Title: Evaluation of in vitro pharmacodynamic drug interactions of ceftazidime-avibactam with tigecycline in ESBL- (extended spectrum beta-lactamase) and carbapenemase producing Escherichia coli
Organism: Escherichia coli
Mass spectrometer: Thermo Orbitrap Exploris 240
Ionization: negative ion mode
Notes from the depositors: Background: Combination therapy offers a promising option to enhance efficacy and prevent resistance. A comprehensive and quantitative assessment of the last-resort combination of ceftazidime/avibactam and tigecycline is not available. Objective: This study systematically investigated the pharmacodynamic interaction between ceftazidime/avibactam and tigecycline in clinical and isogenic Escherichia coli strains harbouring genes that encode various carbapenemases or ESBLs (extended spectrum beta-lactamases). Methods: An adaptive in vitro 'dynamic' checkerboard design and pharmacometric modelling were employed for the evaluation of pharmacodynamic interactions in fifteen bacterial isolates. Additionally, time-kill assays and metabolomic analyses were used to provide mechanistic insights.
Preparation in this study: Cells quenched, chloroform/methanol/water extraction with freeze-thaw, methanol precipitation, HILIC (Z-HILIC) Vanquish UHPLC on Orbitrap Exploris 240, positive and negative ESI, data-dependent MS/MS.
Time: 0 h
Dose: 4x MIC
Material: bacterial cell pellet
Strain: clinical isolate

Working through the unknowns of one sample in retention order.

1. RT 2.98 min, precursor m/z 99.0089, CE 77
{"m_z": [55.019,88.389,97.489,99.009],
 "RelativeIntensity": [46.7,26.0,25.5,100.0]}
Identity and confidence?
Composition C4H3O3-; not identified further. This scan alone may not settle the call.

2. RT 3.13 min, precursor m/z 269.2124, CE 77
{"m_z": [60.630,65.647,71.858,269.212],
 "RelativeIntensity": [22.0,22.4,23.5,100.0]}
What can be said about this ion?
Composition C16H29O3-; not identified further. Possibly formed in the source.

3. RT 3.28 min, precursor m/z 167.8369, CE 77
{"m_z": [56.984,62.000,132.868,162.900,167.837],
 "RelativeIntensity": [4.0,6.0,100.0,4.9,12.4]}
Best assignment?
Likely inorganic or metal-containing ion. Estimated probability 0.65.

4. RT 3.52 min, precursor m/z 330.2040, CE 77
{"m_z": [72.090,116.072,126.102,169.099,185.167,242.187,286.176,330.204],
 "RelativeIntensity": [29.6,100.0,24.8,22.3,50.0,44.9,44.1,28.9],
 "assignment": ["","C5H10NO2-","","C8H13N2O2- (C7H15NO3 lost)","C10H21N2O- (C5H7NO4 lost)","","","C15H28N3O5- (precursor)"]}
Best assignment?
C15H28N3O5-; most likely C15H29N3O5 as [M-H]-. No structure assigned. This scan alone may not settle the call. Estimated probability 0.93.
Structure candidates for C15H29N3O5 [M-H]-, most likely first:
12% Thr-Ile-Val, CCC(C)C(NC(=O)C(N)C(C)O)C(=O)NC(C(=O)O)C(C)C
10% Thr-Leu-Val, CC(C)CC(NC(=O)C(N)C(C)O)C(=O)NC(C(=O)O)C(C)C
78% not listed

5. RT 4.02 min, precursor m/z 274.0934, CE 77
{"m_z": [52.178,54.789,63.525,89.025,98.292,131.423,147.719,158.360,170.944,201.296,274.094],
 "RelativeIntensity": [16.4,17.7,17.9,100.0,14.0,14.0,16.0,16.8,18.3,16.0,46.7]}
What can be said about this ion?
Tentative composition C11H16NO7-. This scan alone may not settle the call. Some main peaks are unassigned, so the spectrum may be mixed.

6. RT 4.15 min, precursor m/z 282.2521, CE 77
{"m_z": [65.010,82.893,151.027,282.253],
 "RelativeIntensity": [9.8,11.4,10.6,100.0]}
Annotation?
Tentative composition C18H33O2-. What was isolated is the M+1 isotope of that ion.

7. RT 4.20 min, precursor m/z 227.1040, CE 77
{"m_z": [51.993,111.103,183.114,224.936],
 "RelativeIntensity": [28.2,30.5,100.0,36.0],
 "assignment": ["","","C9H15N2O2- (CO2 lost)",""]}
Which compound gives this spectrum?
C10H15N2O4-; most likely C10H16N2O4 as [M-H]-. No structure assigned. Estimated probability 0.80. The spectrum may be mixed.
Structure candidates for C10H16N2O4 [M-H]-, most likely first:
14% Pyroglutamylvaline, CC(C)C(NC(=O)C1CCC(=O)N1)C(=O)O
4% 3-(3,6-dioxo-5-propan-2-ylpiperazin-2-yl)propanoic acid, CC(C)C1NC(=O)C(CCC(=O)O)NC1=O
82% not listed

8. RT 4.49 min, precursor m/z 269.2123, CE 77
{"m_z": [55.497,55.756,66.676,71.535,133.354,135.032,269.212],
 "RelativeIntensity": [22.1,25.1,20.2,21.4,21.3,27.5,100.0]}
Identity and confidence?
Tentative composition C16H29O3-. This scan alone may not settle the call. The spectrum may be mixed.

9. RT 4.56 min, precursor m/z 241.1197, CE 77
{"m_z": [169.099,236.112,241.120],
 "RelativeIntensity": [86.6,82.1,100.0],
 "assignment": ["C8H13N2O2- (C3H4O2 lost)","","C11H17N2O4- (precursor)"]}
Identity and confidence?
C11H17N2O4-; most likely C11H18N2O4 as [M-H]-. No structure assigned. This scan alone may not settle the call. Estimated probability 0.91. The spectrum may be mixed.
Structure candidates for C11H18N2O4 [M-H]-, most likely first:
35% CC(C)CC1NC(=O)C(CCC(=O)O)NC1=O
11% 3-(5-butan-2-yl-3,6-dioxopiperazin-2-yl)propanoic acid, CCC(C)C1NC(=O)C(CCC(=O)O)NC1=O
54% not listed

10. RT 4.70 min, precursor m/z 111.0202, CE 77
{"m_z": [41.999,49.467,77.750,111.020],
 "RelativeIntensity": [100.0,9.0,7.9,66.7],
 "assignment": ["CNO- (C3H3NO lost)","","","C4H3N2O2- (precursor)"]}
Annotation?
Composition C4H3N2O2-; not identified further. This scan alone may not settle the call. Estimated probability 0.97.

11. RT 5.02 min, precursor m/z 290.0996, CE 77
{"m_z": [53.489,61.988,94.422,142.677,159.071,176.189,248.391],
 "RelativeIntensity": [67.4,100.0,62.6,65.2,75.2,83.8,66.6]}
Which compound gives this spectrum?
Tentative composition C10H16N3O7-. Some main peaks are unassigned, so the spectrum may be mixed.

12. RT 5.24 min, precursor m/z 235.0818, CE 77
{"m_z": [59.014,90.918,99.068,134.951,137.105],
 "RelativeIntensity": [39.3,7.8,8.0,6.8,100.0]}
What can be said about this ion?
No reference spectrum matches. Formula: undetermined. Precursor loses H3PO4 to 137.105.

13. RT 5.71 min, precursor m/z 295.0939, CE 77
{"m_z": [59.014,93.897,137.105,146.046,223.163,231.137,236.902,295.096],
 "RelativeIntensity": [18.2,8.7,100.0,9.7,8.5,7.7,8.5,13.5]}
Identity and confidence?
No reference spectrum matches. Formula: undetermined.

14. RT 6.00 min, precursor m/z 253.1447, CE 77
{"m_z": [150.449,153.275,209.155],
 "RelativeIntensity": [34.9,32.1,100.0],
 "assignment": ["","","C13H21O2- (CO2 lost)"]}
Best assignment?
C14H21O4-; most likely C14H22O4 as [M-H]-. No structure assigned. This scan alone may not settle the call. Estimated probability 0.79. The spectrum may be mixed.
Structure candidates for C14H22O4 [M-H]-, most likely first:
32% C=C1C(=O)OC(CCCCCCCC)C1C(=O)O
4% 4-methyl-2-octyl-5-oxo-2H-furan-3-carboxylic acid, CCCCCCCCC1OC(=O)C(C)=C1C(=O)O
64% not listed

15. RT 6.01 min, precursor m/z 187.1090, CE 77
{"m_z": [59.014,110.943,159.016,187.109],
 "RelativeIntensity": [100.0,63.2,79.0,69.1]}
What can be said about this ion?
C8H15N2O3-; most likely C8H16N2O3 as [M-H]-. No structure assigned. The spectrum may be mixed.

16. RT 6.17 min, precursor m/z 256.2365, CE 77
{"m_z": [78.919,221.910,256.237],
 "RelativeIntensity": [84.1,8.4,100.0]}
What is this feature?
Tentative composition C16H31O2-. What was isolated is the M+1 isotope of that ion. The spectrum may be mixed.

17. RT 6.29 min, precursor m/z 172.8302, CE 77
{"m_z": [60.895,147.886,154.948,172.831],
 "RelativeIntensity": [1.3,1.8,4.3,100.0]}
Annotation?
Likely inorganic or metal-containing ion. This scan alone may not settle the call. Estimated probability 0.78.

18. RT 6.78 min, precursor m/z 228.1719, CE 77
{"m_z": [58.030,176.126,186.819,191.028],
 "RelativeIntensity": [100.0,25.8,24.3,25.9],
 "assignment": ["C2H4NO- (C9H18N2O lost)","","",""]}
What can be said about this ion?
C11H22N3O2-; most likely C11H23N3O2 as [M-H]-. No structure assigned. Estimated probability 0.81.

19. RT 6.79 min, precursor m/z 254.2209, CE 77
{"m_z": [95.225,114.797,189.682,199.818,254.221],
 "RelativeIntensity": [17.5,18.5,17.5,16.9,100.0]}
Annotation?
Tentative composition C16H29O2-. What was isolated is the M+1 isotope of that ion.

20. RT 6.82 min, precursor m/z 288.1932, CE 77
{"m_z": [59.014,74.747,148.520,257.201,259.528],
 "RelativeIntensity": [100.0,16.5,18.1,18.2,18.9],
 "assignment": ["C2H3O2-","","","",""]}
Annotation?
Tentative composition C13H26N3O4-. This scan alone may not settle the call. Estimated probability 0.82.

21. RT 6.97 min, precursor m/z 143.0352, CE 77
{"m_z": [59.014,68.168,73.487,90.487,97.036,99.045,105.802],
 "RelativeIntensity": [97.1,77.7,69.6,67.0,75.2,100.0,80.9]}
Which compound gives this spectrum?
C6H7O4-; most likely C6H8O4 as [M-H]-. No structure assigned. Some main peaks are unassigned, so the spectrum may be mixed. The spectrum may be mixed.

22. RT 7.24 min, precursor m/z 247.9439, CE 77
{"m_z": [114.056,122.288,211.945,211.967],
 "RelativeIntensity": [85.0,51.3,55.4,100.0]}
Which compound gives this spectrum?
Likely inorganic or metal-containing ion. Estimated probability 0.80.

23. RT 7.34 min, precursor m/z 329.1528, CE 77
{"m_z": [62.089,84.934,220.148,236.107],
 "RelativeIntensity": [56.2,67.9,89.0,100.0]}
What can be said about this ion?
Composition C17H26ClO4-; not identified further. This ion alone may not settle the call.

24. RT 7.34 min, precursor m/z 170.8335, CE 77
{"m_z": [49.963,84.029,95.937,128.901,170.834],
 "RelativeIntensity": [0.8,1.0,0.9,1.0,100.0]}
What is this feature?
Likely inorganic or metal-containing ion. Estimated probability 0.65.

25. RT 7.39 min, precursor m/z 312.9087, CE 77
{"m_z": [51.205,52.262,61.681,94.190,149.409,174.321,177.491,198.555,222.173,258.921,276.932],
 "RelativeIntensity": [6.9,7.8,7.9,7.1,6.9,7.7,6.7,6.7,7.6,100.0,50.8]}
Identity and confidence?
Likely silver adduct ion: AgC8H4N3O2S-. Estimated probability 0.55.

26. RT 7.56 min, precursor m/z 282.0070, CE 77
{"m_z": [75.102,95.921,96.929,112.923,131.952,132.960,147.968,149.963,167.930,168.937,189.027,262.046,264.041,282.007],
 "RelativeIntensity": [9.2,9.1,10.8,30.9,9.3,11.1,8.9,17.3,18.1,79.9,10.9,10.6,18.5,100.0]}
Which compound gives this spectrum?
Likely inorganic or metal-containing ion. Estimated probability 0.80.

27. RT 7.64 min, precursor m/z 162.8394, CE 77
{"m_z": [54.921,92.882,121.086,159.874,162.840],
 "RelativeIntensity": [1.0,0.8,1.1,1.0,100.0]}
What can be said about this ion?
Likely inorganic or metal-containing ion. Estimated probability 0.65.

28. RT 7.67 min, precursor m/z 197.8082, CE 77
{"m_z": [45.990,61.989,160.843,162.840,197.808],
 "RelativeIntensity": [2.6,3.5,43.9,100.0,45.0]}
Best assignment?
Likely inorganic or metal-containing ion. This scan alone may not settle the call. Estimated probability 0.78.

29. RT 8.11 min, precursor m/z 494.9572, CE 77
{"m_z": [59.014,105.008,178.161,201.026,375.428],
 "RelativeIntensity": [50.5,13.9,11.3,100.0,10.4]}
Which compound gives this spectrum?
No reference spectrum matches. Tentative formulas, best first: C11H13O18P2- (62% of fragment height).
